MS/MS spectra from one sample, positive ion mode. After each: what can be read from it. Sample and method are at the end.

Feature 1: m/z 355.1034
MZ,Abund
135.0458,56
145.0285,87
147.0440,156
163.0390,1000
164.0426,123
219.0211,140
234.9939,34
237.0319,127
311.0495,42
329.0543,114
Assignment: [M+H]+ of C16H18O9; best candidate, uncertain: Chlorogenic Acid, O=C(C=Cc1ccc(O)c(O)c1)OC1CC(O)(C(=O)O)CC(O)C1O. Estimated probability 0.55. Retention time: 71 s.
Candidates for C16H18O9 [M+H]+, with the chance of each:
Chlorogenic Acid, O=C(C=Cc1ccc(O)c(O)c1)OC1CC(O)(C(=O)O)CC(O)C1O (55%)
Cryptochlorogenic acid, O=C(C=Cc1ccc(O)c(O)c1)OC1C(O)CC(O)(C(=O)O)CC1O (5%)
1-Caffeoylquinic acid, O=C(C=Cc1ccc(O)c(O)c1)OC1(C(=O)O)CC(O)C(O)C(O)C1 (4%)
other (36%)
Fragment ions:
145.0285 C9H5O2+
147.0440 C9H7O2+
163.0390 C9H7O3+ (loss of C7H12O6)

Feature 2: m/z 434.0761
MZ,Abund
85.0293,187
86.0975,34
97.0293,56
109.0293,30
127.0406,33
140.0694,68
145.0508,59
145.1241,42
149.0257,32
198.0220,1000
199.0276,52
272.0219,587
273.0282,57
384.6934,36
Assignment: Neutral losses: C6H10O5 to 272.0219. Low-mass fragments fit 97.0293 C5H5O2+, 85.0293 C4H5O2+. Retention time: 89 s.

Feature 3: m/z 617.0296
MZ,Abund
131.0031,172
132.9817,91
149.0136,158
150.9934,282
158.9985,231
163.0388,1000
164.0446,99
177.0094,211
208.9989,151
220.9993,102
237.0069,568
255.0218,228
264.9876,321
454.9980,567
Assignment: Formula candidates: C24H19NaO16P+, score 0.10. Retention time: 95 s.

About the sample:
Organism: Zea mays with Bacillus subtilis
Acquired on: Q-Exactive
Study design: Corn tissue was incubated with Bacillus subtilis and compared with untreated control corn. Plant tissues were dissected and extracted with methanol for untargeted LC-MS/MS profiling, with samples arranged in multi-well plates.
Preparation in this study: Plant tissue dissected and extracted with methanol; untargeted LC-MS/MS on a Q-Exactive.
Sample: treatment: Bacillus subtilis inoculation; extract: methanol; material: corn plant tissue
Dataset: Corn-Bacillus Interaction V
Keywords: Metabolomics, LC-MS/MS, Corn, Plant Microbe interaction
